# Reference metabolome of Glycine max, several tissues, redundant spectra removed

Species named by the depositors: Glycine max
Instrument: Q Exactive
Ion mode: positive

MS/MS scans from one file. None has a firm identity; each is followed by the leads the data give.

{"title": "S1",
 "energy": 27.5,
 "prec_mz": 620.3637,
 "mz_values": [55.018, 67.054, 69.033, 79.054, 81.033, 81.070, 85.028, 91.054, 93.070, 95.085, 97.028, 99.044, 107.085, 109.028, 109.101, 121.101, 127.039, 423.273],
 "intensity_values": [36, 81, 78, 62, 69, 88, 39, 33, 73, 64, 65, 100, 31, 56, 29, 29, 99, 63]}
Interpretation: Tentatively CCC=CCC=CCC=CCCCCCCCC(=O)OCC1OC(CO)(OC2OC(CO)C(O)C(O)C2O)C(O)C1O or a related isomer (C30H50O12, [M+NH4]+).
Peak assignments: m/z 423.273 C24H39O6+; m/z 127.039 C6H7O3+; m/z 121.101 C9H13+; m/z 109.101 C8H13+; m/z 109.028 C6H5O2+; m/z 107.085 C8H11+; m/z 99.044 C5H7O2+; m/z 97.028 C5H5O2+; m/z 95.085 C7H11+; m/z 93.070 C7H9+; m/z 91.054 C7H7+; m/z 85.028 C4H5O2+; m/z 81.070 C6H9+; m/z 81.033 C5H5O+; m/z 79.054 C6H7+; m/z 69.033 C4H5O+; m/z 67.054 C5H7+; m/z 55.018 C3H3O+
Structure candidates for C30H50O12 [M+NH4]+, most likely first: CCC=CCC=CCC=CCCCCCCCC(=O)OCC1OC(CO)(OC2OC(CO)C(O)C(O)C2O)C(O)C1O: 0.08; CCC=CCC=CCC=CCCCCCCCC(=O)OCC1OC(OC2(CO)OC(CO)C(O)C2O)C(O)C(O)C1O: 0.07; CCC=CCC=CCC=CCCCCCCCC(=O)OCC1(OC2OC(CO)C(O)C(O)C2O)OC(CO)C(O)C1O: 0.07; not listed: 0.78

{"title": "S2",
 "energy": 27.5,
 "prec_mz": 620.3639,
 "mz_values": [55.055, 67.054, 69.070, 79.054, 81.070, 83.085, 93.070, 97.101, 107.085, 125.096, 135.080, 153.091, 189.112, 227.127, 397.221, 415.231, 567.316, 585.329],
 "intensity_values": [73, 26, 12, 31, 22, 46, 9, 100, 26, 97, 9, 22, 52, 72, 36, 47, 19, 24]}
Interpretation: Best ion formula, uncertain: C30H54NO12+.
Peak assignments: m/z 567.316 C30H47O10+; m/z 415.231 C21H35O8+; m/z 397.221 C21H33O7+; m/z 227.127 C12H19O4+; m/z 189.112 C9H17O4+; m/z 153.091 C9H13O2+; m/z 135.080 C9H11O+; m/z 125.096 C8H13O+; m/z 107.085 C8H11+; m/z 97.101 C7H13+; m/z 93.070 C7H9+; m/z 83.085 C6H11+; m/z 81.070 C6H9+; m/z 79.054 C6H7+; m/z 69.070 C5H9+; m/z 67.054 C5H7+; m/z 55.055 C4H7+

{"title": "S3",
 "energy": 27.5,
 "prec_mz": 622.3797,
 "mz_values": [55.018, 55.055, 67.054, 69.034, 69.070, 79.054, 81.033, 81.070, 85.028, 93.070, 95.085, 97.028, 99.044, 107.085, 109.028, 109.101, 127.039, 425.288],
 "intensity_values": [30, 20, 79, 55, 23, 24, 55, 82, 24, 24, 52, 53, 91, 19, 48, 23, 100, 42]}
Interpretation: Tentatively CCCCCC=CCC=CCCCCCCCC(=O)OCC1OC(OC2OC(CO)C(O)C(O)C2O)C(O)C(O)C1O or a related isomer (C30H52O12, [M+NH4]+).
Peak assignments: m/z 425.288 C24H41O6+; m/z 127.039 C6H7O3+; m/z 109.101 C8H13+; m/z 109.028 C6H5O2+; m/z 107.085 C8H11+; m/z 99.044 C5H7O2+; m/z 97.028 C5H5O2+; m/z 95.085 C7H11+; m/z 93.070 C7H9+; m/z 85.028 C4H5O2+; m/z 81.070 C6H9+; m/z 81.033 C5H5O+; m/z 79.054 C6H7+; m/z 69.070 C5H9+; m/z 69.034 C4H5O+; m/z 67.054 C5H7+; m/z 55.055 C4H7+; m/z 55.018 C3H3O+
Structure candidates for C30H52O12 [M+NH4]+, most likely first: CCCCCC=CCC=CCCCCCCCC(=O)OCC1(OC2OC(CO)C(O)C(O)C2O)OC(CO)C(O)C1O: 0.06; CCCCCC=CCC=CCCCCCCCC(=O)OCC1OC(OC2(CO)OC(CO)C(O)C2O)C(O)C(O)C1O: 0.06; CCCCCC=CCC=CCCCCCCCC(=O)OCC1OC(CO)(OC2OC(CO)C(O)C(O)C2O)C(O)C1O: 0.03; CCCCCC=CCC=CCCCCCCCC(=O)OCC1OC(OC2OC(CO)C(O)C(O)C2O)C(O)C(O)C1O: 0.03; not listed: 0.82

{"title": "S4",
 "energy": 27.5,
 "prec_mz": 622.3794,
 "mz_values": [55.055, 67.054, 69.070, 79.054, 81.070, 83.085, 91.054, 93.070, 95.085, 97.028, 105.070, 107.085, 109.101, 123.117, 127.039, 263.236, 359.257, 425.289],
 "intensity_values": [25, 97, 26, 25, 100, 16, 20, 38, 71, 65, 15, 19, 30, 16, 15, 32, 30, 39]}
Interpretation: Tentatively CCCCCC=CCC=CCCCCCCCC(=O)OCC1OC(OC2OC(CO)C(O)C(O)C2O)C(O)C(O)C1O or a related isomer (C30H52O12, [M+NH4]+).
Peak assignments: m/z 425.289 C24H41O6+; m/z 263.236 C18H31O+; m/z 127.039 C6H7O3+; m/z 123.117 C9H15+; m/z 109.101 C8H13+; m/z 107.085 C8H11+; m/z 105.070 C8H9+; m/z 97.028 C5H5O2+; m/z 95.085 C7H11+; m/z 93.070 C7H9+; m/z 91.054 C7H7+; m/z 83.085 C6H11+; m/z 81.070 C6H9+; m/z 79.054 C6H7+; m/z 69.070 C5H9+; m/z 67.054 C5H7+; m/z 55.055 C4H7+
Structure candidates for C30H52O12 [M+NH4]+, most likely first: CCCCCC=CCC=CCCCCCCCC(=O)OCC1(OC2OC(CO)C(O)C(O)C2O)OC(CO)C(O)C1O: 0.06; CCCCCC=CCC=CCCCCCCCC(=O)OCC1OC(OC2(CO)OC(CO)C(O)C2O)C(O)C(O)C1O: 0.06; CCCCCC=CCC=CCCCCCCCC(=O)OCC1OC(CO)(OC2OC(CO)C(O)C(O)C2O)C(O)C1O: 0.03; CCCCCC=CCC=CCCCCCCCC(=O)OCC1OC(OC2OC(CO)C(O)C(O)C2O)C(O)C(O)C1O: 0.03; not listed: 0.82

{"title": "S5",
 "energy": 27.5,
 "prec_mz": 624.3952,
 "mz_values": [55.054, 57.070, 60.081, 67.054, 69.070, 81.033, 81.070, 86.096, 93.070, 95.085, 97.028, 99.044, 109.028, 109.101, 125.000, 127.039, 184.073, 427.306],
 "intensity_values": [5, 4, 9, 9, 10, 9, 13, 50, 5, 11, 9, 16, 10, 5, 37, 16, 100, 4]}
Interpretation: Low-mass fragments fit 127.039 C6H7O3+, 109.028 C6H5O2+, 99.044 C5H7O2+, 97.028 C5H5O2+, 95.085 C7H11+, 86.096 C5H12N+, 81.070 C6H9+, 81.033 C5H5O+, 69.070 C5H9+, 67.054 C5H7+, 60.081 C3H10N+, 55.054 C4H7+.

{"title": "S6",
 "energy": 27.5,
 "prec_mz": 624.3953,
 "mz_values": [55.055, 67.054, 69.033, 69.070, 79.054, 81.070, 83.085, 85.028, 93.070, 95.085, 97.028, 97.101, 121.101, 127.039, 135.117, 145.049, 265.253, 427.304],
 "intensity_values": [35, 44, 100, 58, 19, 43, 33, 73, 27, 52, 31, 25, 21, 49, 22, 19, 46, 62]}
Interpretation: Tentatively CCCCCCCCC=CCCCCCCCC(=O)OCC1OC(OC2OC(CO)C(O)C(O)C2O)C(O)C(O)C1O or a related isomer (C30H54O12, [M+NH4]+).
Peak assignments: m/z 427.304 C24H43O6+; m/z 265.253 C18H33O+; m/z 145.049 C6H9O4+; m/z 135.117 C10H15+; m/z 127.039 C6H7O3+; m/z 121.101 C9H13+; m/z 97.101 C7H13+; m/z 97.028 C5H5O2+; m/z 95.085 C7H11+; m/z 93.070 C7H9+; m/z 85.028 C4H5O2+; m/z 83.085 C6H11+; m/z 81.070 C6H9+; m/z 79.054 C6H7+; m/z 69.070 C5H9+; m/z 69.033 C4H5O+; m/z 67.054 C5H7+; m/z 55.055 C4H7+

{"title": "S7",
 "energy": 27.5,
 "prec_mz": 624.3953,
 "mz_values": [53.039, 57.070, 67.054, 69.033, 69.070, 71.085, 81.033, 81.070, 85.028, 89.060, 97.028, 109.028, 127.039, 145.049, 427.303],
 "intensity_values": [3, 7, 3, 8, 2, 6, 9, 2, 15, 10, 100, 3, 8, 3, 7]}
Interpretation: C30H58NO12+; most likely C30H54O12 as [M+NH4]+. No structure assigned.
Peak assignments: m/z 127.039 C6H7O3+; m/z 97.028 C5H5O2+; m/z 89.060 C4H9O2+; m/z 85.028 C4H5O2+; m/z 81.033 C5H5O+; m/z 71.085 C5H11+; m/z 69.033 C4H5O+; m/z 57.070 C4H9+
Structure candidates for C30H54O12 [M+NH4]+, most likely first: CCCCCCCCC=CCCCCCCCC(=O)OCC1OC(CO)(OC2OC(CO)C(O)C(O)C2O)C(O)C1O: 0.14; CCCCCCCCC=CCCCCCCCC(=O)OCC1OC(OC2OC(CO)C(O)C(O)C2O)C(O)C(O)C1O: 0.10; CCCCCCCCC=CCCCCCCCC(=O)OCC1OC(OC2C(CO)OC(O)C(O)C2O)C(O)C(O)C1O: 0.06; CCCCCCCCC=CCCCCCCCC(=O)OCC1OC(OC2(CO)OC(CO)C(O)C2O)C(O)C(O)C1O: 0.05; CCCCCCCCC=CCCCCCCCC(=O)OC1C(O)C(CO)OC1(CO)OC1OC(CO)C(O)C(O)C1O: 0.04; not listed: 0.61

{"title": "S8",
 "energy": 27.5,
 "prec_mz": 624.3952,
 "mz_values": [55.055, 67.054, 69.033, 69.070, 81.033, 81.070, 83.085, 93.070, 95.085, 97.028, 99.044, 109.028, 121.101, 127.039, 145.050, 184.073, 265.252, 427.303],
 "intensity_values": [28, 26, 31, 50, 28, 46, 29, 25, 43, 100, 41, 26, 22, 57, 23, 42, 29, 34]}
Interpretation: Low-mass fragments fit 145.050 C6H9O4+, 127.039 C6H7O3+, 121.101 C9H13+, 109.028 C6H5O2+, 99.044 C5H7O2+, 97.028 C5H5O2+, 95.085 C7H11+, 93.070 C7H9+, 83.085 C6H11+, 81.070 C6H9+, 81.033 C5H5O+, 69.070 C5H9+, 69.033 C4H5O+, 67.054 C5H7+, 55.055 C4H7+.

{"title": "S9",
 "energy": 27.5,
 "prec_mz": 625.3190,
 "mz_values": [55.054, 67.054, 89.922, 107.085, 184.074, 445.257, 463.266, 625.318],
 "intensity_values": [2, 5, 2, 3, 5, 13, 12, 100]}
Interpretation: Mass differences fit C6H10O5 to 463.266, C6H12O6 to 445.257. Low-mass fragments fit 107.085 C8H11+, 67.054 C5H7+, 55.054 C4H7+.

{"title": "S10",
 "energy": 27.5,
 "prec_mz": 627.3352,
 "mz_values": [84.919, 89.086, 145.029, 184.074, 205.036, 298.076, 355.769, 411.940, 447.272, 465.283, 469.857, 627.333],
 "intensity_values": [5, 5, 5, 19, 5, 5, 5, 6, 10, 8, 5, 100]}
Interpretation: Mass differences fit C6H10O5 to 465.283, C6H12O6 to 447.272.

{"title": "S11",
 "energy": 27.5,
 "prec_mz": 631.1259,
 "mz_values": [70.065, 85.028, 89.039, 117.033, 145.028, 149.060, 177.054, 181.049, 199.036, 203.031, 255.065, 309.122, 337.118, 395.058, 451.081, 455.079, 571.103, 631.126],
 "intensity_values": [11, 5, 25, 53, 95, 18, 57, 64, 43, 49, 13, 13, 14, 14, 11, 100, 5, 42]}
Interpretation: Low-mass fragments fit 89.039 C7H5+, 85.028 C4H5O2+, 70.065 C4H8N+.

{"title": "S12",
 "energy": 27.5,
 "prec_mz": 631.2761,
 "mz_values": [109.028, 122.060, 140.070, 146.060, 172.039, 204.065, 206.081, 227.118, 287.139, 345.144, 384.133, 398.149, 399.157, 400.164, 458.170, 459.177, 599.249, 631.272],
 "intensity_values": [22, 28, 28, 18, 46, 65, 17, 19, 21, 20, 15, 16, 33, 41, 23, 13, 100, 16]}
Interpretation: Tentatively C=CC1=C(C)C(=Cc2[nH]c(C3c4[nH]c(CC5NC(=O)C(C)=C5CCO)c(C)c4C(=O)C3C(=O)OC)c(CCC(=O)O)c2C)NC1=O or a related isomer (C34H38N4O8, [M+H]+). Class: Tetrapyrroles and derivatives.
Peak assignments: m/z 631.272 C34H39N4O8+ precursor; m/z 599.249 C33H35N4O7+; m/z 459.177 C23H27N2O8+; m/z 458.170 C26H24N3O5+; m/z 400.164 C24H22N3O3+; m/z 398.149 C24H20N3O3+; m/z 384.133 C23H18N3O3+; m/z 345.144 C18H21N2O5+; m/z 287.139 C16H19N2O3+; m/z 227.118 C14H15N2O+; m/z 206.081 C11H12NO3+; m/z 204.065 C11H10NO3+; m/z 172.039 C10H6NO2+; m/z 146.060 C9H8NO+; m/z 140.070 C7H10NO2+; m/z 122.060 C7H8NO+; m/z 109.028 C6H5O2+
Structure candidates for C34H38N4O8 [M+H]+, most likely first: C=CC1=C(C)C(=Cc2[nH]c(C3c4[nH]c(CC5NC(=O)C(C)=C5CCO)c(C)c4C(=O)C3C(=O)OC)c(CCC(=O)O)c2C)NC1=O: 0.38; C=CC1=C(C)C(c2[nH]c(C3c4[nH]c(Cc5[nH]c(C=O)c(C)c5CCO)c(C)c4C(=O)C3C(=O)OC)c(CCC(=O)O)c2C)NC1=O: 0.06; not listed: 0.56

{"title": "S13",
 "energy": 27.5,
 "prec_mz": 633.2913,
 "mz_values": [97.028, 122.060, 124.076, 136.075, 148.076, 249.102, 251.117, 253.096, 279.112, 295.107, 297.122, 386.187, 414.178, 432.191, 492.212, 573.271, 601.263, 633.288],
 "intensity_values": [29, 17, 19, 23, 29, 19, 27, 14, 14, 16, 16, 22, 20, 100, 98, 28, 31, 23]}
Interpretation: C34H41N4O8+; most likely C34H40N4O8 as [M+H]+. No structure assigned. Class: Tetrapyrroles and derivatives.
Peak assignments: m/z 633.288 C34H41N4O8+ precursor; m/z 601.263 C33H37N4O7+; m/z 573.271 C32H37N4O6+; m/z 492.212 C27H30N3O6+; m/z 432.191 C25H26N3O4+; m/z 414.178 C22H26N2O6+•; m/z 297.122 C17H17N2O3+; m/z 295.107 C17H15N2O3+; m/z 279.112 C17H15N2O2+; m/z 253.096 C15H13N2O2+; m/z 251.117 C16H15N2O+; m/z 249.102 C16H13N2O+; m/z 148.076 C9H10NO+; m/z 136.075 C8H10NO+; m/z 124.076 C7H10NO+; m/z 122.060 C7H8NO+; m/z 97.028 C5H5O2+
Structure candidates for C34H40N4O8 [M+H]+, most likely first: C=CC1=C(C)C(CC2=NC(=C3c4[nH]c(CC5NC(=O)C(C)=C5CCO)c(C)c4C(=O)C3C(=O)OC)C(CCC(=O)O)C2C)NC1=O (in silico): 0.15; COC(=O)C1C(=O)c2c([nH]c(Cc3[nH]c(C=O)c(C)c3CCO)c2C)C1=C1N=C(CC2NC(=O)C(C)=C2C)C(C)C1CCC(=O)O (in silico): 0.03; not listed: 0.82

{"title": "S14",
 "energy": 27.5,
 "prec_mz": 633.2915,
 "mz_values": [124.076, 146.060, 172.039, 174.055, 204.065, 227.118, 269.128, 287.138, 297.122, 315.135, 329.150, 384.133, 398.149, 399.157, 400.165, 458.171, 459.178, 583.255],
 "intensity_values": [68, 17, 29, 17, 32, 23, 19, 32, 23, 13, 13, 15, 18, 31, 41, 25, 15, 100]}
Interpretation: Tentative formulas, best first: C34H41N4O8+ (100% of fragment height). Low-mass fragments fit 124.076 C7H10NO+.

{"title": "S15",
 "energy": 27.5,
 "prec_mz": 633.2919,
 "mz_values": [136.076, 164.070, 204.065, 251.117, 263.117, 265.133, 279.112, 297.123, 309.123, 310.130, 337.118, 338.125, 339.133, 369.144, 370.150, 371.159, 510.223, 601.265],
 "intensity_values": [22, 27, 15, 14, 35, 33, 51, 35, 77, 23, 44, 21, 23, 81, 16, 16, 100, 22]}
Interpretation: Tentatively C=CC1=C(C)C(Cc2[nH]c(C3c4[nH]c(CC5NC(=O)C(C)=C5CCO)c(C)c4C(=O)C3C(=O)OC)c(CCC(=O)O)c2C)NC1=O (C34H40N4O8, [M+H]+). Class: Tetrapyrroles and derivatives.
Peak assignments: m/z 601.265 C33H37N4O7+; m/z 510.223 C27H32N3O7+; m/z 371.159 C20H23N2O5+; m/z 370.150 C17H24NO8+; m/z 369.144 C20H21N2O5+; m/z 339.133 C19H19N2O4+; m/z 338.125 C19H18N2O4+•; m/z 337.118 C19H17N2O4+; m/z 310.130 C18H18N2O3+•; m/z 309.123 C18H17N2O3+; m/z 297.123 C17H17N2O3+; m/z 279.112 C17H15N2O2+; m/z 265.133 C17H17N2O+; m/z 263.117 C17H15N2O+; m/z 251.117 C16H15N2O+; m/z 204.065 C11H10NO3+; m/z 164.070 C9H10NO2+; m/z 136.076 C8H10NO+
Structure candidates for C34H40N4O8 [M+H]+, most likely first: C=CC1=C(C)C(Cc2[nH]c(C3c4[nH]c(CC5NC(=O)C(C)=C5CCO)c(C)c4C(=O)C3C(=O)OC)c(CCC(=O)O)c2C)NC1=O: 0.58; not listed: 0.42

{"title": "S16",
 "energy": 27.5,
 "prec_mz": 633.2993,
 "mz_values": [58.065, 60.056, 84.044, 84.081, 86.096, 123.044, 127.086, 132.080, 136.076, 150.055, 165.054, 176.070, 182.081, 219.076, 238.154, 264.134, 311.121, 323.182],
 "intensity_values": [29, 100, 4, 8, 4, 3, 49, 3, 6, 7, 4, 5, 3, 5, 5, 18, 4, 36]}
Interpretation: Low-mass fragments fit 136.076 C8H10NO+, 127.086 C6H11N2O+, 84.081 C5H10N+, 58.065 C3H8N+.

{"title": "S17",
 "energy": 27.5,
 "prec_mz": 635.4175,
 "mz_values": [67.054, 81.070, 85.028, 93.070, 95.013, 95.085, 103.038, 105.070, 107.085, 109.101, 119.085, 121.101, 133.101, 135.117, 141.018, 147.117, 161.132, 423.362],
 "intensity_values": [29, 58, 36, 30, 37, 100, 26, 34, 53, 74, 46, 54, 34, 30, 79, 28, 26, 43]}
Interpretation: C36H59O9+; most likely C36H58O9 as [M+H]+. No structure assigned.
Peak assignments: m/z 423.362 C30H47O+; m/z 161.132 C12H17+; m/z 147.117 C11H15+; m/z 141.018 C6H5O4+; m/z 135.117 C10H15+; m/z 133.101 C10H13+; m/z 121.101 C9H13+; m/z 119.085 C9H11+; m/z 109.101 C8H13+; m/z 107.085 C8H11+; m/z 105.070 C8H9+; m/z 103.038 C4H7O3+; m/z 95.085 C7H11+; m/z 95.013 C5H3O2+; m/z 93.070 C7H9+; m/z 85.028 C4H5O2+; m/z 81.070 C6H9+; m/z 67.054 C5H7+
Structure candidates for C36H58O9 [M+H]+, most likely first: soyasapogenol B 3-O-beta-glucuronide, CC1(C)CC(O)C2(C)CCC3(C)C(=CCC4C5(C)CCC(OC6OC(C(=O)O)C(O)C(O)C6O)C(C)(CO)C5CCC43C)C2C1: 0.17; not listed: 0.83

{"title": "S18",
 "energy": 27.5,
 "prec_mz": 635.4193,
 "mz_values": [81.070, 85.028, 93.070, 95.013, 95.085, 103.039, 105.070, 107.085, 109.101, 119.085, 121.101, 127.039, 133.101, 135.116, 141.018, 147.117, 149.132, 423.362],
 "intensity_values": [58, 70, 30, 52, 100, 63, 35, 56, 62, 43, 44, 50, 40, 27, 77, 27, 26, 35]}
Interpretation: Low-mass fragments fit 149.132 C11H17+, 147.117 C11H15+, 141.018 C6H5O4+, 135.116 C10H15+, 133.101 C10H13+, 127.039 C6H7O3+, 121.101 C9H13+, 119.085 C9H11+, 109.101 C8H13+, 107.085 C8H11+, 105.070 C8H9+, 103.039 C4H7O3+, 95.085 C7H11+, 95.013 C5H3O2+, 93.070 C7H9+, 85.028 C4H5O2+, 81.070 C6H9+.

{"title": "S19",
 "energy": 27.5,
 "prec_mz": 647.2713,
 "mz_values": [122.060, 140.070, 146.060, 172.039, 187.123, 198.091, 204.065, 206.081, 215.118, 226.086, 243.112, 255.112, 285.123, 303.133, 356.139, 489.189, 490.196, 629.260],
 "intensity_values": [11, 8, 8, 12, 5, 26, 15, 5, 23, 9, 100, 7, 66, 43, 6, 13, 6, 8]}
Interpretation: Best ion formula, uncertain: C34H39N4O9+.
Peak assignments: m/z 629.260 C34H37N4O8+; m/z 490.196 C27H28N3O6+; m/z 356.139 C22H18N3O2+; m/z 303.133 C16H19N2O4+; m/z 285.123 C16H17N2O3+; m/z 255.112 C15H15N2O2+; m/z 243.112 C14H15N2O2+; m/z 226.086 C14H12NO2+; m/z 215.118 C13H15N2O+; m/z 206.081 C11H12NO3+; m/z 204.065 C11H10NO3+; m/z 198.091 C13H12NO+; m/z 187.123 C12H15N2+; m/z 172.039 C10H6NO2+; m/z 146.060 C9H8NO+; m/z 140.070 C7H10NO2+; m/z 122.060 C7H8NO+

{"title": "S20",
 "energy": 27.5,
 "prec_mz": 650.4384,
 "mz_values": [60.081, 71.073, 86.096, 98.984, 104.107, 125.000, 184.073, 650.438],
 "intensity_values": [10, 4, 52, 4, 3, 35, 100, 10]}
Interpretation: Likely the lipid PC 25:1;O (C33H65NO9P, [M]+).
Peak assignments: m/z 650.438 C33H65NO9P+ precursor; m/z 184.073 C5H15NO4P+; m/z 125.000 C2H6O4P+; m/z 98.984 H4O4P+; m/z 86.096 C5H12N+; m/z 60.081 C3H10N+

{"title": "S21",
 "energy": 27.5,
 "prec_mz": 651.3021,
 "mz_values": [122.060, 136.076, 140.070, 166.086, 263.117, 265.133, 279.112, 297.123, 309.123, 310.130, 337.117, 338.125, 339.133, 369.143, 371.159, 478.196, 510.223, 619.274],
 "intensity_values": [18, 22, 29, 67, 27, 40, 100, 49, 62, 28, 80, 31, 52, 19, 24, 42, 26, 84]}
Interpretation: C34H43N4O9+; most likely C34H42N4O9 as [M+H]+. No structure assigned. Class: Tetrapyrroles and derivatives.
Peak assignments: m/z 619.274 C33H39N4O8+; m/z 510.223 C27H32N3O7+; m/z 478.196 C26H28N3O6+; m/z 371.159 C20H23N2O5+; m/z 369.143 C20H21N2O5+; m/z 339.133 C19H19N2O4+; m/z 338.125 C19H18N2O4+•; m/z 337.117 C19H17N2O4+; m/z 310.130 C18H18N2O3+•; m/z 309.123 C18H17N2O3+; m/z 297.123 C17H17N2O3+; m/z 279.112 C17H15N2O2+; m/z 265.133 C17H17N2O+; m/z 263.117 C17H15N2O+; m/z 166.086 C9H12NO2+; m/z 140.070 C7H10NO2+; m/z 136.076 C8H10NO+; m/z 122.060 C7H8NO+
Structure candidates for C34H42N4O9 [M+H]+, most likely first: COC(=O)C1C(=O)c2c([nH]c(CC3NC(=O)C(C)=C3CCO)c2C)C1c1[nH]c(CC2NC(=O)C(CCO)=C2C)c(C)c1CCC(=O)O (in silico): 0.06; COC(=O)C1C(=O)c2c([nH]c(Cc3[nH]c(C=O)c(C)c3CCO)c2C)C1c1[nH]c(CC2NC(=O)C(CO)C2C)c(C)c1CCC(=O)O (in silico): 0.04; not listed: 0.90

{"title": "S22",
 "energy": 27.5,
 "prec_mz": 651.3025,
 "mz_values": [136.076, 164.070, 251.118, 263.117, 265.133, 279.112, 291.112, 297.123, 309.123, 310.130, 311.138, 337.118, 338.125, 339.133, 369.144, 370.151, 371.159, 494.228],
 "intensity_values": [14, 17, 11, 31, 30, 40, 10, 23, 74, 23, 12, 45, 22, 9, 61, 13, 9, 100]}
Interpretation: C34H43N4O9+; most likely C34H42N4O9 as [M+H]+. No structure assigned.
Peak assignments: m/z 494.228 C27H32N3O6+; m/z 371.159 C20H23N2O5+; m/z 370.151 C20H22N2O5+•; m/z 369.144 C20H21N2O5+; m/z 339.133 C19H19N2O4+; m/z 338.125 C19H18N2O4+•; m/z 337.118 C19H17N2O4+; m/z 311.138 C18H19N2O3+; m/z 310.130 C18H18N2O3+•; m/z 309.123 C18H17N2O3+; m/z 297.123 C17H17N2O3+; m/z 291.112 C18H15N2O2+; m/z 279.112 C17H15N2O2+; m/z 265.133 C17H17N2O+; m/z 263.117 C17H15N2O+; m/z 251.118 C16H15N2O+; m/z 164.070 C9H10NO2+; m/z 136.076 C8H10NO+

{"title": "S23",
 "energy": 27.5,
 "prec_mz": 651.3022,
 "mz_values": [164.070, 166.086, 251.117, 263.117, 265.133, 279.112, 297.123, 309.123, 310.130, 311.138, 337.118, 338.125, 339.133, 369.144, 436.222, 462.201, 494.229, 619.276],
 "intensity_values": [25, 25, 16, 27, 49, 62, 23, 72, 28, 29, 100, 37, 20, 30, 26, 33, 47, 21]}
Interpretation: C34H43N4O9+; most likely C34H42N4O9 as [M+H]+. No structure assigned.
Peak assignments: m/z 619.276 C33H39N4O8+; m/z 494.229 C27H32N3O6+; m/z 462.201 C26H28N3O5+; m/z 436.222 C25H30N3O4+; m/z 369.144 C20H21N2O5+; m/z 339.133 C19H19N2O4+; m/z 338.125 C19H18N2O4+•; m/z 337.118 C19H17N2O4+; m/z 311.138 C18H19N2O3+; m/z 310.130 C18H18N2O3+•; m/z 309.123 C18H17N2O3+; m/z 297.123 C17H17N2O3+; m/z 279.112 C17H15N2O2+; m/z 265.133 C17H17N2O+; m/z 263.117 C17H15N2O+; m/z 251.117 C16H15N2O+; m/z 166.086 C9H12NO2+; m/z 164.070 C9H10NO2+

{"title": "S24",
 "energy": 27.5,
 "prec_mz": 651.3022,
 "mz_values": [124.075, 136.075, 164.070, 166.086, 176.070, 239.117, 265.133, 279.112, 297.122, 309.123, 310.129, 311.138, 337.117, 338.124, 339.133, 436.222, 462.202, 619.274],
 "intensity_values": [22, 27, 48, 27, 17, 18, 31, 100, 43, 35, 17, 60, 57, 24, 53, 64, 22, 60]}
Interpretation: Mass differences fit CH4O to 619.274. Low-mass fragments fit 136.075 C8H10NO+, 124.075 C7H10NO+. Often a marker: 136.075 (tyrosine immonium); isomers are possible.

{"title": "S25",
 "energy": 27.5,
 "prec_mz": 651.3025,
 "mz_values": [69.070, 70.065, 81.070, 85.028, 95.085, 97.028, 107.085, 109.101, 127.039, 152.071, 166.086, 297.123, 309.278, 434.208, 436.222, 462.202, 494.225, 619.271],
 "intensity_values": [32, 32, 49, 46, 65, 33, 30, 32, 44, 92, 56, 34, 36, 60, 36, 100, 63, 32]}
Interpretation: Low-mass fragments fit 152.071 C8H10NO2+, 127.039 C6H7O3+, 109.101 C8H13+, 107.085 C8H11+, 97.028 C5H5O2+, 95.085 C7H11+, 85.028 C4H5O2+, 81.070 C6H9+, 70.065 C4H8N+, 69.070 C5H9+. Often a marker: 70.065 (proline immonium); isomers are possible.
